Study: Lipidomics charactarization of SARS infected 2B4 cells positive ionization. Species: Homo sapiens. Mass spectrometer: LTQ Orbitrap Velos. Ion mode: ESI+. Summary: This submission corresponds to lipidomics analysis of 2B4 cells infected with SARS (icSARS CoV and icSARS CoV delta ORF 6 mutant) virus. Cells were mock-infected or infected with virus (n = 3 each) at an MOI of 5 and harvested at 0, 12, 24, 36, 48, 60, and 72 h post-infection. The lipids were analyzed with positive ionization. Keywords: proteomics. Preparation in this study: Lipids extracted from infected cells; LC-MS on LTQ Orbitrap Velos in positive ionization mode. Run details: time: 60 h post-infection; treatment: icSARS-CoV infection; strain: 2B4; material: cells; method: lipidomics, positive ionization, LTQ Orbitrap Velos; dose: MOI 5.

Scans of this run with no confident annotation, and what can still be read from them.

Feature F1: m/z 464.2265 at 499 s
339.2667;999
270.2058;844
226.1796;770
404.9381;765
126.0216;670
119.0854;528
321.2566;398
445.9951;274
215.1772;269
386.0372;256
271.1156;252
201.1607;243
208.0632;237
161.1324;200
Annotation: Ion formula probably C24H34NO8+. A better scan would help confirm this.

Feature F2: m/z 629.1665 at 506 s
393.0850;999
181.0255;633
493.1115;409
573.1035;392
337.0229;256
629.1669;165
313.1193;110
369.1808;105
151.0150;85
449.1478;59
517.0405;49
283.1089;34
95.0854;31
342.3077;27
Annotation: Precursor loses C4H8 to 573.1035. Formula candidates: C20H38O20P+ (score 0.61, explains 93%); C25H34NaO17+ (score 0.38, explains 93%). The first would be C20H37O20P as [M+H]+. Under C20H38O20P+: fragments: 573.1035 C16H30O20P+, 517.0405 C12H22O20P+, 493.1115 C19H26O13P+, 449.1478 C15H29O15+, 393.0850 C11H21O15+, 337.0229 C7H13O15+, 313.1193 C15H22O5P+, 181.0255 C5H10O5P+, 151.0150 C4H8O4P+.

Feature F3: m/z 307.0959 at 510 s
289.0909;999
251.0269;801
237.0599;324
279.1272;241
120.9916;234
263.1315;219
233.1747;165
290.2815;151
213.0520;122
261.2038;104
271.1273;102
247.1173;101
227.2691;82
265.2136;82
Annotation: Ion formula C19H15O4+; adduct and structure open. A better scan would help confirm this. Some main peaks are unassigned, so the spectrum may be mixed.

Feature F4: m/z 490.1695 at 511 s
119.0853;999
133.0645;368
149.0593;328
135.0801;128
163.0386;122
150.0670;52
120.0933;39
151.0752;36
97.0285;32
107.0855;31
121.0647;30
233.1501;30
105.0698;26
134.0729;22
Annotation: Formula candidates: C24H28NO10+ (score 0.86, explains 94%). Under C24H28NO10+: fragment formulas: 163.0386 C9H7O3+, 149.0593 C9H9O2+, 135.0801 C9H11O+, 133.0645 C9H9O+, 119.0853 C9H11+.

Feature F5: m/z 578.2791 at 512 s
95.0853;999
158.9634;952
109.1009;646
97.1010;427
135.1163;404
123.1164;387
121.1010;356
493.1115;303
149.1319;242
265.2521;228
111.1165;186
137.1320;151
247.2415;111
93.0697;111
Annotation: Small ions: 149.1319 C11H17+, 137.1320 C10H17+, 135.1163 C10H15+, 123.1164 C9H15+, 121.1010 C9H13+, 111.1165 C8H15+, 109.1009 C8H13+, 97.1010 C7H13+, 95.0853 C7H11+, 93.0697 C7H9+.

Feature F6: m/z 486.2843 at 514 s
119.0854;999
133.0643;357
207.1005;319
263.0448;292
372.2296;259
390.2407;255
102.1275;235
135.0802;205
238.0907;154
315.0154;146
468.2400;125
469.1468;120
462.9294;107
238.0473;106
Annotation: Small ions: 135.0802 C9H11O+, 119.0854 C9H11+, 102.1275 C6H16N+.

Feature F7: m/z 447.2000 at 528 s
119.0854;999 <C9H11+>
151.0752;476 <C9H11O2+>
106.0776;202 <C8H10+•>
117.0698;72 <C9H9+>
133.0645;55 <C9H9O+>
134.0725;32
91.0542;26
105.0699;18
Annotation: Likely formula C24H30O8 ([M+H]+, ion C24H31O8+).
Ranked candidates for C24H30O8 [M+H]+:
COc1ccc(C2OC3COC(c4ccc(C)c(C)c4)OC3C(C(O)CO)O2)cc1OC (0.13)
COc1ccc(C2OCC3OC(c4ccc(C)c(C)c4)OC(C(O)CO)C3O2)cc1OC (0.09)
none of these (0.78)

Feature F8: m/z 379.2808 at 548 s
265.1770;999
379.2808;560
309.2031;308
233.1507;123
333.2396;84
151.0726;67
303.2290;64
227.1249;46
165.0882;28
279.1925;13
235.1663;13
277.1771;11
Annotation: Formula candidates: C21H40NaO4+ (score 0.20, explains 100%).

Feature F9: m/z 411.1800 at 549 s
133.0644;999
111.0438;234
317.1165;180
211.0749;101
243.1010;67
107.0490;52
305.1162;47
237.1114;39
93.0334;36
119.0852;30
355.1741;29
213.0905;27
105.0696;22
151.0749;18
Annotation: Small ions: 111.0438 C6H7O2+, 107.0490 C7H7O+. Formula candidates: C24H27O6+ (score 0.33, explains 96%).

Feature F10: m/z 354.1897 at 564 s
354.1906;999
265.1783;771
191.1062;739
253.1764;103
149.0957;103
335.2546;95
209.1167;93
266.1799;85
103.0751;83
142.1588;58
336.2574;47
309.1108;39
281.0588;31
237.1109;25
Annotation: Small ions: 149.0957 C10H13O+, 142.1588 C9H20N+. Formula candidates: C18H28NO6+ (score 0.48, explains 63%).

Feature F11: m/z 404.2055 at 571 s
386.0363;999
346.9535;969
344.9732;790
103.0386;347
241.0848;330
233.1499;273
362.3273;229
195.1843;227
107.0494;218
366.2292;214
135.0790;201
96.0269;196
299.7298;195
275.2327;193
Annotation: Ion formula probably C22H30NO6+. A better scan would help confirm this.

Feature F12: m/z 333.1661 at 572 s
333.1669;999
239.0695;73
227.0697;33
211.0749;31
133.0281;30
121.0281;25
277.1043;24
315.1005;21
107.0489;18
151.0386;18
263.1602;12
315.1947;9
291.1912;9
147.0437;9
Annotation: Likely calcium adduct ion: CaC11H30N2O5Na+.

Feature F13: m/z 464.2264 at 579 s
297.1218;999 <C17H17N2O3+>
247.0512;599
259.0513;560
107.0489;300 <C7H7O+>
213.0901;173 <C14H13O2+>
353.0926;162
261.1460;139 <C14H19N3O2+•>
269.1268;84
180.0114;65
421.1266;62
233.1510;62
436.0896;57
464.2324;56 <C25H30N5O4+ (precursor)>
133.0649;56 <C9H9O+>
Annotation: Ion formula probably C25H30N5O4+.
Ranked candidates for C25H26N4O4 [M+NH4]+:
CC(=O)Nc1ccc(NC(=O)Cn2c(=O)cc(C(=O)N3CCCCC3)c3ccccc32)cc1 (0.20)
none of these (0.80)

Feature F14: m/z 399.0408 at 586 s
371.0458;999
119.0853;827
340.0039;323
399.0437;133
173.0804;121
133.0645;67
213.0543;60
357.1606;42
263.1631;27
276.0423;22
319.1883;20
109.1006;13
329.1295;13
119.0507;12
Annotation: Precursor loses CO to 371.0458. Small ions: 119.0853 C9H11+. Formula candidates: C14H15N4O6S2+ (score 0.40, explains 86%); C11H16N2O12P+ (score 0.22, explains 83%).

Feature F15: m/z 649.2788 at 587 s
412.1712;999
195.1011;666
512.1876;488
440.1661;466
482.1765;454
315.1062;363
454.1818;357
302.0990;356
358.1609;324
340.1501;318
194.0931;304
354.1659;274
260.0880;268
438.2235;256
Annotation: Not annotated.

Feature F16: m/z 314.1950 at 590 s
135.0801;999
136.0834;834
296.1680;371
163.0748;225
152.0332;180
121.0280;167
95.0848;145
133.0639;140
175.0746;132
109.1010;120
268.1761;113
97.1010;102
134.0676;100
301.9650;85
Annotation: Small ions: 109.1010 C8H13+, 97.1010 C7H13+, 95.0848 C7H11+.

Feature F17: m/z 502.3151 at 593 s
224.1396;999 <C13H20O3+•>
202.0826;838
119.0852;677 <C9H11+>
203.0907;623 <C9H15O5+>
209.1161;395 <C12H17O3+>
369.1513;345
341.1589;332
291.1954;259 <C18H27O3+>
173.0957;147 <C12H13O+>
274.7940;139
135.0821;132
465.2419;129
214.1741;125
186.1550;124
Annotation: Ion formula probably C29H44NO6+.

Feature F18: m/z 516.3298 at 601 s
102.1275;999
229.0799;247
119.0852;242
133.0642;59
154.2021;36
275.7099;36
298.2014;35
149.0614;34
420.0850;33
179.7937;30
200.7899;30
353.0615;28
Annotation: Small ions: 119.0852 C9H11+, 102.1275 C6H16N+.

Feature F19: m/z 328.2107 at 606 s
199.0596;999 <C9H11O5+>
181.0491;929
209.1165;340 <C12H17O3+>
139.0386;197 <C7H7O3+>
265.1790;123 <C16H25O3+ (CH5NO2 lost)>
310.1873;102
98.9842;79
223.2049;60 <C15H27O+>
149.0957;59 <C10H13O+>
293.1742;30
237.1127;27
191.1081;23
310.1567;22
107.0857;20
Annotation: Likely formula C17H26O5 ([M+NH4]+, ion C17H30NO5+).

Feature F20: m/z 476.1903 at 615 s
119.0852;999 <C9H11+>
134.0722;306 <C9H10O+•>
133.0644;152 <C9H9O+>
118.0775;125 <C9H10+•>
106.0773;62
180.0649;60 <C9H10NO3+>
105.0696;57 <C8H9+>
91.0541;38
135.0798;33
120.0929;24
117.0696;23
249.1268;16
160.0513;15
267.1372;11
Annotation: Ion formula probably C24H30NO9+. A better scan would help confirm this.

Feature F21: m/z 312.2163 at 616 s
165.0541;999 <C9H9O3+>
267.1947;399 <C16H27O3+ (CH3NO lost)>
183.0647;226 <C9H11O4+>
123.0437;148 <C7H7O2+>
165.1269;100 <C11H17O+>
206.0806;92
277.1792;88 <C17H25O3+ (H2O + NH3 lost)>
249.1839;81 <C16H25O2+ (CH5NO2 lost)>
259.1684;63 <C17H23O2+ (2 H2O + NH3 lost)>
203.1059;59
161.0957;58 <C11H13O+>
239.1266;58 <C13H19O4+ (C4H11N lost)>
121.0644;44 <C8H9O+>
238.1148;30
Annotation: Likely formula C17H26O4 ([M+NH4]+, ion C17H30NO4+).

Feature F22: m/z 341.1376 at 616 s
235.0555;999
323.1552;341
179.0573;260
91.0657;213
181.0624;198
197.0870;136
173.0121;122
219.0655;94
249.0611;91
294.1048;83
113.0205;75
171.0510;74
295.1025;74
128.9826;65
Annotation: Ion formula probably C20H21O5+. A better scan would help confirm this. Some main peaks are unassigned, so the spectrum may be mixed.

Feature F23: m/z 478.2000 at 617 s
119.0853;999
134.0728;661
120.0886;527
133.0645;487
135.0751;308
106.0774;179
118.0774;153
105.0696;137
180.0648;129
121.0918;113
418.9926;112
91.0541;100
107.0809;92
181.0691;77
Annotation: Small ions: 119.0853 C9H11+, 107.0809 C3H11N2O2+, 105.0696 C8H9+, 91.0541 C7H7+.

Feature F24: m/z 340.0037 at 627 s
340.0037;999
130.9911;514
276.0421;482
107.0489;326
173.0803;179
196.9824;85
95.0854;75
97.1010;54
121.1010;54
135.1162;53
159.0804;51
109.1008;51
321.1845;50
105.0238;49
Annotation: Small ions: 135.1162 C10H15+, 121.1010 C9H13+, 109.1008 C8H13+, 107.0489 C7H7O+, 97.1010 C7H13+, 95.0854 C7H11+. Formula candidates: C12H10N3O5S2+ (score 0.46, explains 53%).

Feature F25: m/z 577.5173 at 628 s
95.0853;999 <C7H11+>
109.1008;579 <C8H13+>
97.1009;386 <C7H13+>
135.1164;347 <C10H15+>
121.1008;321 <C9H13+>
123.1165;268 <C9H15+>
193.0489;197
111.1166;159 <C8H15+>
149.0228;136
149.1319;123 <C11H17+>
93.0697;117 <C7H9+>
107.0855;82 <C8H11+>
577.5179;80 <C37H69O4+ (precursor)>
137.1321;73 <C10H17+>
Annotation: Likely formula C37H70O5 ([M+H-H2O]+, ion C37H69O4+). Class: Glycerolipids.

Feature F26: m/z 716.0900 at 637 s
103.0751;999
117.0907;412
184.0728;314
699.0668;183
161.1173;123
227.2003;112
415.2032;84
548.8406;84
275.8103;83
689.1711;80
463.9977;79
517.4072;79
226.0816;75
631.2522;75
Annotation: Precursor loses NH3 to 699.0668. Small ions: 161.1173 C8H17O3+, 117.0907 C6H13O2+, 103.0751 C5H11O2+.

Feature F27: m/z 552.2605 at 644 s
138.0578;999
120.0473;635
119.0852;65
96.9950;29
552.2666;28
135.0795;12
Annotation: Formula candidates: C28H42NO8S+ (score 0.69, explains 100%). Under C28H42NO8S+: peaks explained: 138.0578 C4H12NO2S+, 120.0473 C4H10NOS+, 119.0852 C9H11+.

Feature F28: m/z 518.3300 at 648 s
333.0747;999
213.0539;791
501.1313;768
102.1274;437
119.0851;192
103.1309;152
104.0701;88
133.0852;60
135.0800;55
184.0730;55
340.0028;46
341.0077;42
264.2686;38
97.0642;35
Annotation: Small ions: 119.0851 C9H11+, 104.0701 C4H10NO2+, 102.1274 C6H16N+.

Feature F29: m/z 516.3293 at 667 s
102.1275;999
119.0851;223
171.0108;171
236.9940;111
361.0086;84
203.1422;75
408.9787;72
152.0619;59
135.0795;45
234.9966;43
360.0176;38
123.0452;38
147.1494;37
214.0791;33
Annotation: Small ions: 119.0851 C9H11+, 102.1275 C6H16N+.
